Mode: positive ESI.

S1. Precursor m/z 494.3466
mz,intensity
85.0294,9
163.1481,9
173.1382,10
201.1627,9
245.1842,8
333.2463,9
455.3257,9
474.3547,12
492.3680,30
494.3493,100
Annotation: Low-mass fragments fit 163.1481 C12H19+. Retention time: 381 s.

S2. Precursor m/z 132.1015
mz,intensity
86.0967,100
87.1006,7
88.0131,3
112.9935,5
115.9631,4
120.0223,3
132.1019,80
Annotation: Tentatively Leucine, CC(C)CC(N)C(=O)O or a related isomer (C6H13NO2, [M+H]+). Retention time: 384 s.
Peak assignments: 86.0967 = C5H12N+ (loss of CH2O2) | 132.1019 = C6H14NO2+ precursor
Structure candidates for C6H13NO2 [M+H]+, most likely first: Leucine, CC(C)CC(N)C(=O)O 0.63 | Isoleucine, CCC(C)C(N)C(=O)O 0.06 | none of these 0.31

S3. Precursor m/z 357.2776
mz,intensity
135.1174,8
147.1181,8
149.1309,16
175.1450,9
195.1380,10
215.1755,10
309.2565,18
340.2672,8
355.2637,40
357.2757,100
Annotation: Ion formula probably C24H37O2+. A better scan would help confirm this. Retention time: 384 s.

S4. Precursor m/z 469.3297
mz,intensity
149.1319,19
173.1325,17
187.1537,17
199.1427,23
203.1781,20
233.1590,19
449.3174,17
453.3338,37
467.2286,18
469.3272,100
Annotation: Ion formula probably C30H45O4+. Much of the strong signal is not assigned to this ion. Retention time: 385 s.

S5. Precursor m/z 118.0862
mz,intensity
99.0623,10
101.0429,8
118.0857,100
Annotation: Ion formula probably C5H12NO2+. A better scan would help confirm this. Retention time: 386 s.

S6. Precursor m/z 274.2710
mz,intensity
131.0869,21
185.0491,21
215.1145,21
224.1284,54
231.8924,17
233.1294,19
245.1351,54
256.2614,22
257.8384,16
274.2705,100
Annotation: Ion formula probably C16H36NO2+. A better scan would help confirm this. Much of the strong signal is not assigned to this ion. Retention time: 387 s.

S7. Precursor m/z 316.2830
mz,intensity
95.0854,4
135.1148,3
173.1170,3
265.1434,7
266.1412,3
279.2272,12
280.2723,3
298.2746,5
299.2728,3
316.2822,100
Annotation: Ion formula probably C18H38NO3+. Retention time: 387 s.

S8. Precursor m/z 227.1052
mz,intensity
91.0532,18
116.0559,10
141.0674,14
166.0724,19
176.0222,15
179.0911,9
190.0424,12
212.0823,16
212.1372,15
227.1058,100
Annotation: Ion formula probably C15H15O2+. Retention time: 388 s.

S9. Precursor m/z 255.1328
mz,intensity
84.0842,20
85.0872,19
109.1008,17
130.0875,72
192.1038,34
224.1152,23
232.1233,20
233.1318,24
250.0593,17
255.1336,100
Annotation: Ion C12H19N2O4+, likely [M+H]+ of C12H18N2O4; structure open. Retention time: 393 s.

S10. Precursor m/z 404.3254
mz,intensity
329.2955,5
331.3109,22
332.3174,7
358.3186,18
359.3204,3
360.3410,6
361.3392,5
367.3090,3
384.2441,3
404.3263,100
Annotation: Ion C24H42N3O2+, likely [M+H]+ of C24H41N3O2; structure open. A better scan would help confirm this. Retention time: 394 s.
Peak assignments: 331.3109 = C22H39N2+ (loss of C2H3NO2) | 332.3174 = C22H40N2+• | 358.3186 = C23H40N3+ (loss of CH2O2) | 404.3263 = C24H42N3O2+ precursor
Structure candidates for C24H41N3O2 [M+H]+, most likely first: CCCCCCCCC=CCCCCCCCC1NC(C(=O)O)Cc2[nH]cnc21 (in silico) 0.18 | none of these 0.82

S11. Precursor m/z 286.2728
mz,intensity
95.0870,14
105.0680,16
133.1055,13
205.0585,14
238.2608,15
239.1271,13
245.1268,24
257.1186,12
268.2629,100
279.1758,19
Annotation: Ion C17H36NO2+, likely [M+H]+ of C17H35NO2; structure open. Much of the strong signal is not assigned to this ion. Retention time: 397 s.

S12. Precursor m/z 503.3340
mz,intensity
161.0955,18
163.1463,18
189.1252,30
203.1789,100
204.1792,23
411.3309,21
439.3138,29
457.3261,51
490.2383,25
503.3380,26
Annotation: Ion formula C30H47O6+; adduct and structure open. Retention time: 398 s.

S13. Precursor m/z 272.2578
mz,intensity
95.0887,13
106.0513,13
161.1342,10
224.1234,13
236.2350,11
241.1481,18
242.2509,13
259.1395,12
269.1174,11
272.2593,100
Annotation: Mass differences fit 2 H2O to 236.2350. Retention time: 399 s.

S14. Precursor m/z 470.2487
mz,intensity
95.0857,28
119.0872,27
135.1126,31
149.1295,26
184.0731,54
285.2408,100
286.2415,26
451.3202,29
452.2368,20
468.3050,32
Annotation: A weak lead: LPS 14:0, C20H40NO9P, [M+H]+. Retention time: 399 s.

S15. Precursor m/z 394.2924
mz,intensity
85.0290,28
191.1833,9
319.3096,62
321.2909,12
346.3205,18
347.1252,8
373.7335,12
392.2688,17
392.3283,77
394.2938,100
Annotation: Ion formula probably C23H40NO4+. A better scan would help confirm this. Retention time: 403 s.

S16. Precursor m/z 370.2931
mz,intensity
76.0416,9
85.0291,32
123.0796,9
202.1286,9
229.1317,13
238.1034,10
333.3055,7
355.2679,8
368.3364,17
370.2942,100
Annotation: Ion formula probably C21H40NO4+. Retention time: 404 s.

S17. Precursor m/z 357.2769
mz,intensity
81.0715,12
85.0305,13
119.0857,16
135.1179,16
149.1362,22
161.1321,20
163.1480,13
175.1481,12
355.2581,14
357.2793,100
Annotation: Ion formula C24H37O2+; adduct and structure open. Retention time: 405 s.

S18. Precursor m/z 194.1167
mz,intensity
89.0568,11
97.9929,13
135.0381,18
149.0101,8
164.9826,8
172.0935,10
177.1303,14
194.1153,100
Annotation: Ion formula probably C11H16NO2+. Retention time: 408 s.

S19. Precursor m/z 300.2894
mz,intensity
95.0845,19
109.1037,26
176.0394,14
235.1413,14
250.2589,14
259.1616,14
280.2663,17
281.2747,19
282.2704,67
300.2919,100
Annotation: Low-mass fragments fit 95.0845 C7H11+. Retention time: 408 s.

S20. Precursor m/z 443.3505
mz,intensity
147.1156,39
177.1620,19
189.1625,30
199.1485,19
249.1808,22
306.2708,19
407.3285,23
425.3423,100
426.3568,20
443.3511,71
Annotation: Ion formula C29H47O3+; adduct and structure open. Retention time: 409 s.

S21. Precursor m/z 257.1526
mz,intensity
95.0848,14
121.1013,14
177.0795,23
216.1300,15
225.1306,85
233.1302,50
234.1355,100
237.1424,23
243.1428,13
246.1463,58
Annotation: Low-mass fragments fit 121.1013 C9H13+, 95.0848 C7H11+. Retention time: 413 s.

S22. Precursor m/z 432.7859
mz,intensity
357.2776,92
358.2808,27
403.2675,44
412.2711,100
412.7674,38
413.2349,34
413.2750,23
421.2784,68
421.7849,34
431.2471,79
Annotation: Unknown. Retention time: 416 s.

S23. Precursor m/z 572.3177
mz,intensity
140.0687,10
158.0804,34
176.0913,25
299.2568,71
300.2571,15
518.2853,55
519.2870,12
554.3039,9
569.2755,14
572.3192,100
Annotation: Mass differences fit H2O to 554.3039, 3 H2O to 518.2853. Retention time: 418 s.

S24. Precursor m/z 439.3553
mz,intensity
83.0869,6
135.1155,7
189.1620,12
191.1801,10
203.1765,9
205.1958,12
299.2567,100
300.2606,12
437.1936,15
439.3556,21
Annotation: Ion formula C30H47O2+; adduct and structure open. A better scan would help confirm this. Much of the strong signal is not assigned to this ion. Retention time: 418 s.

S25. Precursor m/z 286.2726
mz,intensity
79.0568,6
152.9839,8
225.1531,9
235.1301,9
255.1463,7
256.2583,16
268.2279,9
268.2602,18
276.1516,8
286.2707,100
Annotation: Ion formula C17H36NO2+; adduct and structure open. Retention time: 420 s.

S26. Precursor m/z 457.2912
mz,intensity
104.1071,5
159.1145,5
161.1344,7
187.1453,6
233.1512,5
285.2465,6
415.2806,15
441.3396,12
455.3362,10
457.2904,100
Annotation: Mass differences fit C2H2O to 415.2806. Low-mass fragments fit 104.1071 C5H14NO+. Possible markers: 104.1071 (choline). Retention time: 421 s.

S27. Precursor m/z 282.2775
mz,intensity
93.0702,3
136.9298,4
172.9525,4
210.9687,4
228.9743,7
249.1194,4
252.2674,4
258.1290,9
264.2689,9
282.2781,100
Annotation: Ion formula probably C18H36NO+. Retention time: 423 s.

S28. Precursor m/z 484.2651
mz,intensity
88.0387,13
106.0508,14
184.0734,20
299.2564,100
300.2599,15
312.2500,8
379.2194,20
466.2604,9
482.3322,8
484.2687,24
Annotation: A weak lead: LPS 15:0, C21H42NO9P, [M+H]+. Retention time: 424 s.
Peak assignments: 88.0387 = C3H6NO2+ | 299.2564 = C18H35O3+ (loss of C3H8NO6P) | 312.2500 = C18H34NO3+ (loss of C3H9O6P) | 484.2687 = C21H43NO9P+ precursor

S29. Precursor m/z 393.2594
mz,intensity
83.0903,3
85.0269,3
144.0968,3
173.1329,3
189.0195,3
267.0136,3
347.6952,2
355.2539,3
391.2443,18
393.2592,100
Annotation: Ion formula probably C21H38NaO5+. A better scan would help confirm this. Retention time: 426 s.

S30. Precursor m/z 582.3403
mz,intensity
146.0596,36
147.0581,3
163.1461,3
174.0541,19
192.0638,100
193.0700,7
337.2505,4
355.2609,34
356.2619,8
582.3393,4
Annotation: Ion C34H48NO7+, likely [M+H]+ of C34H47NO7; structure open. Likely class: Steroids and steroid derivatives. A better scan would help confirm this. Retention time: 426 s.
Peak assignments: 146.0596 = C9H8NO+ | 174.0541 = C10H8NO2+ | 192.0638 = C10H10NO3+ | 355.2609 = C24H35O2+ | 582.3393 = C34H48NO7+ precursor
Structure candidates for C34H47NO7 [M+H]+, most likely first: CC(CCC(=O)O)C1CCC2C3C(O)CC4CC(OC(=O)CC5C(=O)Nc6ccccc65)CCC4(C)C3CC(O)C12C (in silico) 0.13 | none of these 0.87

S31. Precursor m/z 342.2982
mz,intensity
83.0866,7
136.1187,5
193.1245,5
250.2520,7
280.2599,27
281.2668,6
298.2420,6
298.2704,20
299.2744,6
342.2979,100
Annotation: Ion formula probably C20H40NO3+. Retention time: 427 s.

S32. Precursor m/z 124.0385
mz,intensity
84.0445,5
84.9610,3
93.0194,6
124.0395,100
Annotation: Ion C6H6NO2+, likely [M+H]+ of C6H5NO2; structure open. Retention time: 427 s.
Peak assignments: 93.0194 = C5H3NO+• | 124.0395 = C6H6NO2+ precursor
Structure candidates for C6H5NO2 [M+H]+, most likely first: 2-hydroxy-4-iminocyclohexa-2,5-dien-1-one, N=C1C=CC(=O)C(O)=C1 0.07 | 2H-furo[3,2-d]oxazine, C1=NOC=C2OCC=C12 0.03 | none of these 0.90

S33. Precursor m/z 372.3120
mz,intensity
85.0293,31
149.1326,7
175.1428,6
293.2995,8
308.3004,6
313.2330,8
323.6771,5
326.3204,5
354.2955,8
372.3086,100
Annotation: Ion formula C21H42NO4+; adduct and structure open. A better scan would help confirm this. Retention time: 431 s.

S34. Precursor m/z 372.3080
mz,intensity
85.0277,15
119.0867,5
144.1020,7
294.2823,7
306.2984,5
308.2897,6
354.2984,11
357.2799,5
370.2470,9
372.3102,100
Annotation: Ion formula C21H42NO4+; adduct and structure open. A better scan would help confirm this. Retention time: 432 s.

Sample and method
Organism or sample type: Mus musculus
Mass spectrometer: maXis
Preparation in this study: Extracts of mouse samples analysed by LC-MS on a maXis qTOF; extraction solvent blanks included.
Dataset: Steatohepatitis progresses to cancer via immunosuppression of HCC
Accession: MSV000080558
